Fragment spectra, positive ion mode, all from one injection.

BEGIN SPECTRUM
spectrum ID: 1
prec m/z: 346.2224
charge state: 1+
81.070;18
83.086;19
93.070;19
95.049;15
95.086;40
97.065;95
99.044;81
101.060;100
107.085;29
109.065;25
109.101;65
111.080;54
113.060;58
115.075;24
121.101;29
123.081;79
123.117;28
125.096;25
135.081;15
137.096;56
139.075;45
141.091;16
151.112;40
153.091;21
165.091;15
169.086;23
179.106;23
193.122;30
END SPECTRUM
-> Likely formula C17H28O6 ([M+NH4]+, ion C17H32NO6+). tR 344 s.
Assigned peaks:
- 179.106 C11H15O2+
- 169.086 C9H13O3+
- 165.091 C10H13O2+
- 153.091 C9H13O2+
- 151.112 C10H15O+
- 141.091 C8H13O2+
- 139.075 C8H11O2+
- 137.096 C9H13O+
- 135.081 C9H11O+
- 125.096 C8H13O+
- 123.117 C9H15+
- 121.101 C9H13+
- 115.075 C6H11O2+
- 113.060 C6H9O2+
- 111.080 C7H11O+
- 109.101 C8H13+
- 109.065 C7H9O+
- 107.085 C8H11+
- 101.060 C5H9O2+
- 99.044 C5H7O2+
- 97.065 C6H9O+
- 95.086 C7H11+
- 95.049 C6H7O+
- 93.070 C7H9+
- 83.086 C6H11+
- 81.070 C6H9+

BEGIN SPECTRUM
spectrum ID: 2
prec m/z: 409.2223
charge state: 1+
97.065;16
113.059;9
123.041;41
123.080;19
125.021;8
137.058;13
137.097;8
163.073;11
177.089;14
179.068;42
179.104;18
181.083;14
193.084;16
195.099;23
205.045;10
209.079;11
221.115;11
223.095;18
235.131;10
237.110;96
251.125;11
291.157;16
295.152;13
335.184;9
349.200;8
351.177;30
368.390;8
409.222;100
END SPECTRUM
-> Likely formula C20H34O7 ([M+Na]+, ion C20H34NaO7+). tR 383 s.
Assigned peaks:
- 409.222 C20H34NaO7+ (precursor)
- 351.177 C17H28NaO6+ (loss of C3H6O)
- 349.200 C18H30NaO5+ (loss of C2H4O2)
- 295.152 C14H24NaO5+
- 291.157 C15H24NaO4+
- 251.125 C12H20NaO4+
- 235.131 C12H20NaO3+
- 223.095 C10H16NaO4+
- 221.115 C11H18NaO3+
- 209.079 C9H14NaO4+
- 179.104 C9H16NaO2+
- 177.089 C9H14NaO2+
- 163.073 C8H12NaO2+
- 137.097 C9H13O+
- 125.021 C4H6NaO3+
- 113.059 C6H9O2+
- 97.065 C6H9O+

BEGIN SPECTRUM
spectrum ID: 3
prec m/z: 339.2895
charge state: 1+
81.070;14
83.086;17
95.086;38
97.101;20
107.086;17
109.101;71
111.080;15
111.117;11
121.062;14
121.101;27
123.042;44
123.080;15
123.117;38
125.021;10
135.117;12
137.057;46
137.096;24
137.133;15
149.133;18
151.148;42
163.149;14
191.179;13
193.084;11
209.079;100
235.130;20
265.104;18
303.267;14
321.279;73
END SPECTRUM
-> Ion formula C21H39O3+; adduct and structure open. tR 329 s.
Assigned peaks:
- 321.279 C21H37O2+ (loss of H2O)
- 303.267 C21H35O+ (loss of 2 H2O)
- 191.179 C14H23+
- 163.149 C12H19+
- 151.148 C11H19+
- 149.133 C11H17+
- 137.133 C10H17+
- 137.096 C9H13O+
- 135.117 C10H15+
- 123.117 C9H15+
- 121.101 C9H13+
- 111.117 C8H15+
- 111.080 C7H11O+
- 109.101 C8H13+
- 107.086 C8H11+
- 97.101 C7H13+
- 95.086 C7H11+
- 83.086 C6H11+
- 81.070 C6H9+

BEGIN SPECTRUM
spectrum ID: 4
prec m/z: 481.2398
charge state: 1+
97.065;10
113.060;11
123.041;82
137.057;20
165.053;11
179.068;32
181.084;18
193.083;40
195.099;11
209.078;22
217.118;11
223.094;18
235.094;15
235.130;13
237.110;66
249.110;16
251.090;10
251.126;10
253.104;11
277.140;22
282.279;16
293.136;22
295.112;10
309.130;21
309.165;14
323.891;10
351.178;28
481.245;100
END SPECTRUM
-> Tentative formulas, best first: C23H38NaO9+ (92% of fragment height). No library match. tR 420 s.

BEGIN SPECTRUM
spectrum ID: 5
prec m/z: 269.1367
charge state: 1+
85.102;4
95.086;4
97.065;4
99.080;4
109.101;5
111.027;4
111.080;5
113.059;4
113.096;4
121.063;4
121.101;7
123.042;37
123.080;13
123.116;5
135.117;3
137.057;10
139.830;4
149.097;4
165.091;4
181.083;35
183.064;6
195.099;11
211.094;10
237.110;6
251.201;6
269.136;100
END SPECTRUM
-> Likely formula C12H22O5 ([M+Na]+, ion C12H22NaO5+). tR 269 s.
Assigned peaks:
- 269.136 C12H22NaO5+ (precursor)
- 211.094 C9H16NaO4+ (loss of C3H6O)
- 183.064 C7H12NaO4+ (loss of C5H10O)
- 165.091 C10H13O2+
- 149.097 C10H13O+
- 135.117 C10H15+
- 123.116 C9H15+
- 121.101 C9H13+
- 113.096 C7H13O+
- 113.059 C6H9O2+
- 111.080 C7H11O+
- 109.101 C8H13+
- 99.080 C6H11O+
- 97.065 C6H9O+
- 95.086 C7H11+
- 85.102 C6H13+

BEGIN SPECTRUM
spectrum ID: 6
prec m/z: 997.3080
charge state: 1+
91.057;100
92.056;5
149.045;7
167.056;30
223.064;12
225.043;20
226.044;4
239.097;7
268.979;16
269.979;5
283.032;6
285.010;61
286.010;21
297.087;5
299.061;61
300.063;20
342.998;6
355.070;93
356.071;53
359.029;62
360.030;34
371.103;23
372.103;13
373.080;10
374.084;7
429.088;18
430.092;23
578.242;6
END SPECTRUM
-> Reads as siloxane background ion. tR 374 s.

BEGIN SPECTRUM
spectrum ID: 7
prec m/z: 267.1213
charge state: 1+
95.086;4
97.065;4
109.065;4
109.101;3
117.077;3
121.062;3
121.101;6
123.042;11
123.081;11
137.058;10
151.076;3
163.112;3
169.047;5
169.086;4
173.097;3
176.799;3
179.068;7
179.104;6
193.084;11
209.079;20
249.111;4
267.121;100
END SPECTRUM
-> Likely formula C12H20O5 ([M+Na]+, ion C12H20NaO5+). tR 242 s.
Assigned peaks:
- 267.121 C12H20NaO5+ (precursor)
- 249.111 C12H18NaO4+ (loss of H2O)
- 209.079 C9H14NaO4+ (loss of C3H6O)
- 179.104 C9H16NaO2+ (loss of C3H4O3)
- 173.097 C12H13O+ (loss of H7NaO4)
- 169.086 C9H13O3+ (loss of C3H7NaO2)
- 169.047 C6H10NaO4+ (loss of C6H10O)
- 163.112 C11H15O+
- 151.076 C9H11O2+
- 121.101 C9H13+
- 109.101 C8H13+
- 109.065 C7H9O+
- 97.065 C6H9O+
- 95.086 C7H11+

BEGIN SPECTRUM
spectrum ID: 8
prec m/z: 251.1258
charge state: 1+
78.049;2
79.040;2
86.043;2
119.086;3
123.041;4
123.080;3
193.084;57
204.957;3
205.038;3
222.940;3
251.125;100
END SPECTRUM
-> Likely formula C12H20O4 ([M+Na]+, ion C12H20NaO4+). tR 189 s.
Assigned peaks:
- 251.125 C12H20NaO4+ (precursor)
- 119.086 C9H11+

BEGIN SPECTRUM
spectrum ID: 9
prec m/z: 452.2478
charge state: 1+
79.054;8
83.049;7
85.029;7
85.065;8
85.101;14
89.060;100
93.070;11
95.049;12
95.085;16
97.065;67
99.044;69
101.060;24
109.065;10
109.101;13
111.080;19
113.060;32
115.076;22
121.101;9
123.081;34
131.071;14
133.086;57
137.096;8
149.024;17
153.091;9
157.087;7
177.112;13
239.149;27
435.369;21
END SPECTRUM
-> Ion formula probably C20H38NO10+. This scan alone may not settle the call. tR 344 s.
Assigned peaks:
- 239.149 C10H23O6+
- 177.112 C8H17O4+
- 157.087 C8H13O3+
- 153.091 C9H13O2+
- 149.024 C8H5O3+
- 137.096 C9H13O+
- 133.086 C6H13O3+
- 131.071 C6H11O3+
- 121.101 C9H13+
- 115.076 C6H11O2+
- 113.060 C6H9O2+
- 111.080 C7H11O+
- 109.101 C8H13+
- 109.065 C7H9O+
- 101.060 C5H9O2+
- 99.044 C5H7O2+
- 97.065 C6H9O+
- 95.085 C7H11+
- 95.049 C6H7O+
- 93.070 C7H9+
- 89.060 C4H9O2+
- 85.101 C6H13+
- 85.065 C5H9O+
- 85.029 C4H5O2+
- 83.049 C5H7O+
- 79.054 C6H7+

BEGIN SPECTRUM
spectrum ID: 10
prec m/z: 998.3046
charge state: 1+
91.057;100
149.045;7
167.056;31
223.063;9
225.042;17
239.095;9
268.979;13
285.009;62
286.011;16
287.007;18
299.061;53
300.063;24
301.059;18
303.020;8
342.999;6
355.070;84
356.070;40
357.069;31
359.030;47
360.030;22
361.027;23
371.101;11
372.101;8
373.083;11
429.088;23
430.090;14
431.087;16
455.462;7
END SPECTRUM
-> Reads as siloxane background ion. tR 379 s.

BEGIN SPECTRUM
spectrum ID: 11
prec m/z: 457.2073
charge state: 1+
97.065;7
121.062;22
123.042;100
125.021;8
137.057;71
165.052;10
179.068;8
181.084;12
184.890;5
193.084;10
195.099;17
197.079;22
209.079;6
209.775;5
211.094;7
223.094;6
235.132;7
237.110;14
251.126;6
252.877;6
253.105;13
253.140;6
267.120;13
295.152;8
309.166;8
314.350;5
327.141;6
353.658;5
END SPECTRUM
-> Likely formula C20H34O10 ([M+Na]+, ion C20H34NaO10+). tR 323 s.
Assigned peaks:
- 327.141 C14H24NaO7+
- 309.166 C15H26NaO5+
- 295.152 C14H24NaO5+
- 267.120 C12H20NaO5+
- 253.140 C12H22NaO4+
- 253.105 C11H18NaO5+
- 251.126 C12H20NaO4+
- 235.132 C14H19O3+
- 223.094 C10H16NaO4+
- 211.094 C9H16NaO4+
- 209.079 C9H14NaO4+
- 197.079 C8H14NaO4+
- 165.052 C7H10NaO3+
- 125.021 C4H6NaO3+
- 97.065 C6H9O+

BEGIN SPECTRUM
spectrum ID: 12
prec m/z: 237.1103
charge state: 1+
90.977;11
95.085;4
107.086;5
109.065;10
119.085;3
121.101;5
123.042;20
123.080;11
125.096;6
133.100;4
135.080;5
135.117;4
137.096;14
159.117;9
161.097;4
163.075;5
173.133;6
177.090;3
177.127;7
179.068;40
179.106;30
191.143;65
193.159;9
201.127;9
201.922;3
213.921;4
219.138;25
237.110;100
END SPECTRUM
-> Ion formula probably C11H18NaO4+. This scan alone may not settle the call. tR 256 s.

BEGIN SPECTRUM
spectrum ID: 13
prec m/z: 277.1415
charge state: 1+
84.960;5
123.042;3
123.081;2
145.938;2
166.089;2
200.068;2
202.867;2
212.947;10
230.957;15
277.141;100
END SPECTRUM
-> Ion formula C14H22NaO4+; adduct and structure open. This ion alone may not settle the call. tR 250 s.

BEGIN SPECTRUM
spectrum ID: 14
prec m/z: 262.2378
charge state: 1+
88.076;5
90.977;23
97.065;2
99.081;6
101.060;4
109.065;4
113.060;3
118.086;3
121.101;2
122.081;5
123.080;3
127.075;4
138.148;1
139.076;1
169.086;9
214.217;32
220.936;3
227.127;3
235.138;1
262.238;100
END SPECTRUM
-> Ion formula probably C14H32NO3+. tR 227 s.
Possible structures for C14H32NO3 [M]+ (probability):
- 0.14 CCCCCCCCCC[N+](O)(CCO)CCO (in silico)
- 0.86 not listed
Assigned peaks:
- 262.238 C14H32NO3+ (precursor)
- 214.217 C13H28NO+ (loss of CH4O2)
- 127.075 C7H11O2+
- 122.081 C4H12NO3+
- 121.101 C9H13+
- 118.086 C5H12NO2+
- 113.060 C6H9O2+
- 109.065 C7H9O+
- 101.060 C5H9O2+
- 99.081 C6H11O+
- 97.065 C6H9O+
- 88.076 C4H10NO+

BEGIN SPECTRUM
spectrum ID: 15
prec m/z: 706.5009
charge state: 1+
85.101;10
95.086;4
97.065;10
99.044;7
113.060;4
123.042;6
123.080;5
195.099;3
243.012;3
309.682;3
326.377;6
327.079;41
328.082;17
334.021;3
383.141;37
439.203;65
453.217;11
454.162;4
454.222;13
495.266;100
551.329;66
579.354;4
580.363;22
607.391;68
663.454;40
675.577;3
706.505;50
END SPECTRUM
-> By mass alone: 97.065 C6H9O+, 85.101 C6H13+. No formula scored well. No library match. tR 341 s.

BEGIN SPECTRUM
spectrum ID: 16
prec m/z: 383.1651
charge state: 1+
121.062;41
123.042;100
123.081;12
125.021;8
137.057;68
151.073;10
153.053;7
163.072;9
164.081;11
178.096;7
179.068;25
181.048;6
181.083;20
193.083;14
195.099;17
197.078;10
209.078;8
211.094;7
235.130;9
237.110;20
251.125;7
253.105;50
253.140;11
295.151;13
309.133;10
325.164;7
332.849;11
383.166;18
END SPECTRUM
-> Likely formula C17H28O8 ([M+Na]+, ion C17H28NaO8+). tR 269 s.
Assigned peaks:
- 383.166 C17H28NaO8+ (precursor)
- 309.133 C16H21O6+ (loss of CH7NaO2)
- 295.151 C14H24NaO5+ (loss of C3H4O3)
- 253.140 C12H22NaO4+
- 253.105 C11H18NaO5+
- 251.125 C12H20NaO4+
- 235.130 C12H20NaO3+
- 211.094 C9H16NaO4+
- 209.078 C9H14NaO4+
- 197.078 C8H14NaO4+
- 181.048 C7H10NaO4+
- 153.053 C6H10NaO3+
- 151.073 C7H12NaO2+
- 125.021 C4H6NaO3+

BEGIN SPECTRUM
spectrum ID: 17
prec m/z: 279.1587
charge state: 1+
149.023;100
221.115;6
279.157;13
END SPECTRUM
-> [M+H]+ of C16H22O4; a weak lead is Dibutyl phthalate, CCCCOC(=O)c1ccccc1C(=O)OCCCC or something close to it. Likely class: Benzene and substituted derivatives. tR 322 s.
Possible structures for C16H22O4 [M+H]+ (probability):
- 0.50 Dibutyl phthalate, CCCCOC(=O)c1ccccc1C(=O)OCCCC
- 0.17 Diisobutyl phthalate, CC(C)COC(=O)c1ccccc1C(=O)OCC(C)C
- 0.33 not listed
Assigned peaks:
- 279.157 C16H23O4+ (precursor)
- 149.023 C8H5O3+

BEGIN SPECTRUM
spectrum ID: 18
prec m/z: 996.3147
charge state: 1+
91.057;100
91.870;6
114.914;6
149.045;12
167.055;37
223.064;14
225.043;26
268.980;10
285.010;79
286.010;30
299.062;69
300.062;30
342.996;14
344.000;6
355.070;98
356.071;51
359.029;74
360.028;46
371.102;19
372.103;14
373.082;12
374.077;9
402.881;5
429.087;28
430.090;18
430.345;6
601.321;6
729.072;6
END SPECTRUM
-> Reads as siloxane background ion. tR 370 s.

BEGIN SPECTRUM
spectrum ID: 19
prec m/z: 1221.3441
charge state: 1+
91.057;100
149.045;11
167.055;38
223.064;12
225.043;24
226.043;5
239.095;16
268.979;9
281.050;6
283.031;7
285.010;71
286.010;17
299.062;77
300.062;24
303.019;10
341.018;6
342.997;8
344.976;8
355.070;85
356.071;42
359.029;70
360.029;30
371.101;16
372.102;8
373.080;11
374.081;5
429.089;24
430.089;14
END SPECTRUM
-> Reads as siloxane background ion. tR 429 s.

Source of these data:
Instrument: Q Exactive
Run type: blank
Dataset: Bacterial inhibitory zone exp 20190118
